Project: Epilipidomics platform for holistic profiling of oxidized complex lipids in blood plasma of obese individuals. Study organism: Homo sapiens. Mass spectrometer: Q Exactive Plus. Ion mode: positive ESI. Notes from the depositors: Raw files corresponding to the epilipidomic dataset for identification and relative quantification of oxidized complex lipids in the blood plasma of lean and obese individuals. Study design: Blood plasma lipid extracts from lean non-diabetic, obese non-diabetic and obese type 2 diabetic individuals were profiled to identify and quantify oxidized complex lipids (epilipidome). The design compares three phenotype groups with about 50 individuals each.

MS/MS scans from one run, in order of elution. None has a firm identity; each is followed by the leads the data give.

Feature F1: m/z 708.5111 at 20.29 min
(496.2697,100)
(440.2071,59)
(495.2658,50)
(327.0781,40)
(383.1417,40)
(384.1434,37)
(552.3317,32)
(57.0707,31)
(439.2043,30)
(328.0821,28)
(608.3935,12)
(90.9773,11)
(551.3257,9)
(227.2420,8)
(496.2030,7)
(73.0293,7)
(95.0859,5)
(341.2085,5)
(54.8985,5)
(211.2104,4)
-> Small ions: 95.0859 C7H11+, 73.0293 C3H5O2+, 57.0707 C4H9+. No formula scored well. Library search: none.

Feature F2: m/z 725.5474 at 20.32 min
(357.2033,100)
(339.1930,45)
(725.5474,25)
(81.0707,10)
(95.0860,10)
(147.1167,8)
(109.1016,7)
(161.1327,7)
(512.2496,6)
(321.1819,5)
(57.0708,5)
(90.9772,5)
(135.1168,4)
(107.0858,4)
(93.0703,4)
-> Small ions: 161.1327 C12H17+, 109.1016 C8H13+, 95.0860 C7H11+, 81.0707 C6H9+. No formula scored well. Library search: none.

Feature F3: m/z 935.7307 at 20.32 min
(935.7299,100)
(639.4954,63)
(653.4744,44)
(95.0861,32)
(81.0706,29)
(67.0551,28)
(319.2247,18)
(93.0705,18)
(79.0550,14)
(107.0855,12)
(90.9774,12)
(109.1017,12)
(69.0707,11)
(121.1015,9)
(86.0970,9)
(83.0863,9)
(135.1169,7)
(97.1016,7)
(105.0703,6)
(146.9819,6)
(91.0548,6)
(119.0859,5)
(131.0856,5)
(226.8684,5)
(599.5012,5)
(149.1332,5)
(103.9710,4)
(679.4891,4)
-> Small ions: 149.1332 C11H17+, 131.0856 C10H11+, 119.0859 C9H11+, 109.1017 C8H13+, 107.0855 C8H11+, 105.0703 C8H9+, 97.1016 C7H13+, 95.0861 C7H11+, 93.0705 C7H9+, 91.0548 C7H7+, 86.0970 C5H12N+, 83.0863 C6H11+, 81.0706 C6H9+, 79.0550 C6H7+, 69.0707 C5H9+, 67.0551 C5H7+. No formula scored well. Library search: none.

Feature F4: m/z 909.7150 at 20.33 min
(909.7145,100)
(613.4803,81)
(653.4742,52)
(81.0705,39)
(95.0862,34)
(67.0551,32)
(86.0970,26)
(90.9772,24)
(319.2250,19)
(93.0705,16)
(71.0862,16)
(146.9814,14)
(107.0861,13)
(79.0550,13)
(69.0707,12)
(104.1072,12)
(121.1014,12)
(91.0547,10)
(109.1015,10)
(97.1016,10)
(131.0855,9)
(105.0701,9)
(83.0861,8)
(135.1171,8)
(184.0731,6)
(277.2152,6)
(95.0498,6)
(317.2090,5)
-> Small ions: 131.0855 C10H11+, 109.1015 C8H13+, 107.0861 C8H11+, 105.0701 C8H9+, 104.1072 C5H14NO+, 97.1016 C7H13+, 95.0862 C7H11+, 95.0498 C6H7O+, 93.0705 C7H9+, 91.0547 C7H7+, 86.0970 C5H12N+, 83.0861 C6H11+, 81.0705 C6H9+, 79.0550 C6H7+, 71.0862 C5H11+, 69.0707 C5H9+, 67.0551 C5H7+. No formula scored well. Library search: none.

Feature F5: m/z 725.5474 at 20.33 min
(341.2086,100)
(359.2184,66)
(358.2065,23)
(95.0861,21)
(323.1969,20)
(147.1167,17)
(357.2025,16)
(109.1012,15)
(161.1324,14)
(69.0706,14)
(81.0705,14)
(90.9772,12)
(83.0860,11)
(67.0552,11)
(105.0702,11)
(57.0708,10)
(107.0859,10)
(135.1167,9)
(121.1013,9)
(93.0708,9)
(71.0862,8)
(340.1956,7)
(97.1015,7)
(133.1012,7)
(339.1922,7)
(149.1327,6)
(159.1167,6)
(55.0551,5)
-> Small ions: 149.1327 C11H17+, 109.1012 C8H13+, 107.0859 C8H11+, 105.0702 C8H9+, 97.1015 C7H13+, 95.0861 C7H11+, 93.0708 C7H9+, 83.0860 C6H11+, 81.0705 C6H9+, 71.0862 C5H11+, 69.0706 C5H9+. No formula scored well. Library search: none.

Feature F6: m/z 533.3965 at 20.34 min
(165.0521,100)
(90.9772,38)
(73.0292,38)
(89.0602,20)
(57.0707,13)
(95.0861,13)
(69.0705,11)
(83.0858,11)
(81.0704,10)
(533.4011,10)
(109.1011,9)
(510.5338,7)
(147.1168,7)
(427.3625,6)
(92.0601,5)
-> Small ions: 109.1011 C8H13+, 95.0861 C7H11+, 89.0602 C4H9O2+, 83.0858 C6H11+, 81.0704 C6H9+, 73.0292 C3H5O2+, 69.0705 C5H9+, 57.0707 C4H9+. No formula scored well. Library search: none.

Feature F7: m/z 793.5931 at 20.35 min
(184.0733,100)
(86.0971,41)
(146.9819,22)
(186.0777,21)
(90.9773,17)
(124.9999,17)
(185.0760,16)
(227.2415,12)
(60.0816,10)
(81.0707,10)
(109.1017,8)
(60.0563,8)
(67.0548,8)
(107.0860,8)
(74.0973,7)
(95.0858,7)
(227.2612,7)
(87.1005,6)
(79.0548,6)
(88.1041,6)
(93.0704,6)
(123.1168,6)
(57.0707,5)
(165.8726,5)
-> Small ions: 109.1017 C8H13+, 107.0860 C8H11+, 95.0858 C7H11+, 93.0704 C7H9+, 86.0971 C5H12N+, 81.0707 C6H9+, 79.0548 C6H7+, 74.0973 C4H12N+, 67.0548 C5H7+, 60.0816 C3H10N+, 57.0707 C4H9+. No formula scored well. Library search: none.

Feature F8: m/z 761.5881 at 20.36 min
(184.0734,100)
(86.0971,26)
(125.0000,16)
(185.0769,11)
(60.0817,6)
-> Ion formula probably C42H83NO8P+. The selected precursor is its M+1 isotope peak. Estimated probability 0.83.

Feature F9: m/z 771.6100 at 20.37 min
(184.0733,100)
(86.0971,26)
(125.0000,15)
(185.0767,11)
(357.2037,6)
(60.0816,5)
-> Small ions: 86.0971 C5H12N+, 60.0816 C3H10N+. No formula scored well. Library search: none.

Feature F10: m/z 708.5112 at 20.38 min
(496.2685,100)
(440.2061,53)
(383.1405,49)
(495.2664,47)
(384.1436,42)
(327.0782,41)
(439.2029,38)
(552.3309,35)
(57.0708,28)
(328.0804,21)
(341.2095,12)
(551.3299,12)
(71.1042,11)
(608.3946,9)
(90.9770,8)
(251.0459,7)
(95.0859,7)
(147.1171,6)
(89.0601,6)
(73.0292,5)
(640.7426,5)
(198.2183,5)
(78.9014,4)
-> Small ions: 95.0859 C7H11+, 89.0601 C4H9O2+. No formula scored well. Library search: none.

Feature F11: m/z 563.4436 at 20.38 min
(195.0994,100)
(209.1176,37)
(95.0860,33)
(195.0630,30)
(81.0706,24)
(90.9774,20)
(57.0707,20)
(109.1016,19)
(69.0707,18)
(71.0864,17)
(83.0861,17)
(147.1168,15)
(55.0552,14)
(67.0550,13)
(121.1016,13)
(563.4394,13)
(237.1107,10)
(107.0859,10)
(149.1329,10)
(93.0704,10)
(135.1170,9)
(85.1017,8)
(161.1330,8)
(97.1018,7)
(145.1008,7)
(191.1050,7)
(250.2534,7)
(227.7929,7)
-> Small ions: 161.1330 C12H17+, 149.1329 C11H17+, 109.1016 C8H13+, 107.0859 C8H11+, 97.1018 C7H13+, 95.0860 C7H11+, 93.0704 C7H9+, 85.1017 C6H13+, 83.0861 C6H11+, 81.0706 C6H9+, 71.0864 C5H11+, 69.0707 C5H9+, 67.0550 C5H7+, 57.0707 C4H9+. Candidate ion formulas, none certain: C36H60NaO3+ 0.21. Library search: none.

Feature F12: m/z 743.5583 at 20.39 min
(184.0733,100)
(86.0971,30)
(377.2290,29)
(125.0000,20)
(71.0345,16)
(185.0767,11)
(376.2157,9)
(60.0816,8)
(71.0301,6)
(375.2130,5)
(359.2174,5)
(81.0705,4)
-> Small ions: 86.0971 C5H12N+, 60.0816 C3H10N+. No formula scored well. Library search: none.

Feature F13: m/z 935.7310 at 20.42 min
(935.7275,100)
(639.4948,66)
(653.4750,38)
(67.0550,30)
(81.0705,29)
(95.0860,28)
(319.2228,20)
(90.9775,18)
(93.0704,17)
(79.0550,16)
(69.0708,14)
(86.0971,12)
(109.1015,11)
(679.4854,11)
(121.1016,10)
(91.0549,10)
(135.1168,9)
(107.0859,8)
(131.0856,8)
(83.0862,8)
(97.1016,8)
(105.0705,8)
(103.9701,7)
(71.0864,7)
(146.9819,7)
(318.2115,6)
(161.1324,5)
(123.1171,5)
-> Small ions: 131.0856 C10H11+, 109.1015 C8H13+, 107.0859 C8H11+, 105.0705 C8H9+, 97.1016 C7H13+, 95.0860 C7H11+, 93.0704 C7H9+, 91.0549 C7H7+, 86.0971 C5H12N+, 83.0862 C6H11+, 81.0705 C6H9+, 79.0550 C6H7+, 71.0864 C5H11+, 69.0708 C5H9+, 67.0550 C5H7+. No formula scored well. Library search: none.

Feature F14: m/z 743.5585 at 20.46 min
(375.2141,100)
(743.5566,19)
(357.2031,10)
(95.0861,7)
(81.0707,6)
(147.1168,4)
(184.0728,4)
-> The ion is C42H80O8P+. This ion alone may not settle the call.

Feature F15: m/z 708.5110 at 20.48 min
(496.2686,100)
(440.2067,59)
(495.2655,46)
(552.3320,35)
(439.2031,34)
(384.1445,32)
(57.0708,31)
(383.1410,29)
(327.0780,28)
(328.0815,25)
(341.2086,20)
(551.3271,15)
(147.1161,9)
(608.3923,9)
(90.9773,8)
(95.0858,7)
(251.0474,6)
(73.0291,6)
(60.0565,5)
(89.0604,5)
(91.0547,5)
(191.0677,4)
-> Small ions: 95.0858 C7H11+, 73.0291 C3H5O2+. No formula scored well. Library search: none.

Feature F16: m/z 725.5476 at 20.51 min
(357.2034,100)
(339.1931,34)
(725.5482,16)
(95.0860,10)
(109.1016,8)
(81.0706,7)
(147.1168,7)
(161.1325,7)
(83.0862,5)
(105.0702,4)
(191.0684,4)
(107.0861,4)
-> Small ions: 109.1016 C8H13+, 95.0860 C7H11+, 81.0706 C6H9+. No formula scored well. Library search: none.

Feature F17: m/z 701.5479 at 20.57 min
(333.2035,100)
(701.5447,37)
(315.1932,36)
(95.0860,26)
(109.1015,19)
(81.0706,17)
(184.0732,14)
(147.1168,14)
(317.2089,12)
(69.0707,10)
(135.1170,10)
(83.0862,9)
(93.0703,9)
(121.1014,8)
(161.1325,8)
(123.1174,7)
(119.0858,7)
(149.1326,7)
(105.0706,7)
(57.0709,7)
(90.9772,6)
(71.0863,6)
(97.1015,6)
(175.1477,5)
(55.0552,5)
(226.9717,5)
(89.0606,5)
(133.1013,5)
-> Ion formula probably C45H74NaO4+. Estimated probability 0.67.
Fragment ions: m/z 55.0552 C4H7+ | m/z 57.0709 C4H9+ | m/z 69.0707 C5H9+ | m/z 71.0863 C5H11+ | m/z 81.0706 C6H9+ | m/z 83.0862 C6H11+ | m/z 93.0703 C7H9+ | m/z 95.0860 C7H11+ | m/z 97.1015 C7H13+ | m/z 105.0706 C8H9+ | m/z 109.1015 C8H13+ | m/z 119.0858 C9H11+ | m/z 149.1326 C11H17+ | m/z 161.1325 C12H17+ | m/z 315.1932 C18H28NaO3+ | m/z 317.2089 C18H30NaO3+ | m/z 701.5447 precursor

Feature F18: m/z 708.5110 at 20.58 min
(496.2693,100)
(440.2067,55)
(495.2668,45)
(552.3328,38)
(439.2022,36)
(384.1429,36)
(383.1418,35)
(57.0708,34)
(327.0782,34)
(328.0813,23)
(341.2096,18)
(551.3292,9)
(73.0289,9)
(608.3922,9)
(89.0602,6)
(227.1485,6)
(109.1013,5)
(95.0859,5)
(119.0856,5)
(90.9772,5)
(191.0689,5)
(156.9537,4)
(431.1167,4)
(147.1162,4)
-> Small ions: 109.1013 C8H13+, 95.0859 C7H11+, 89.0602 C4H9O2+, 73.0289 C3H5O2+. No formula scored well. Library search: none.

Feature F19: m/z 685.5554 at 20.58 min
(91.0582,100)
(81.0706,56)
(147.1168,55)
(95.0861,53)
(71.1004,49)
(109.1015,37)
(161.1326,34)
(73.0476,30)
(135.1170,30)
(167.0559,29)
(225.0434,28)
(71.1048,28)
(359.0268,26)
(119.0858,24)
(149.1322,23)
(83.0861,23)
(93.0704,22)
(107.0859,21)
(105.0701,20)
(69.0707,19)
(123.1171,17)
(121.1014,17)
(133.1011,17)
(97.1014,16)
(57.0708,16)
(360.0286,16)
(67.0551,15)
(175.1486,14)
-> Small ions: 161.1326 C12H17+, 119.0858 C9H11+, 109.1015 C8H13+, 107.0859 C8H11+, 105.0701 C8H9+, 97.1014 C7H13+, 95.0861 C7H11+, 93.0704 C7H9+, 83.0861 C6H11+, 81.0706 C6H9+, 69.0707 C5H9+, 67.0551 C5H7+. No formula scored well. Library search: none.
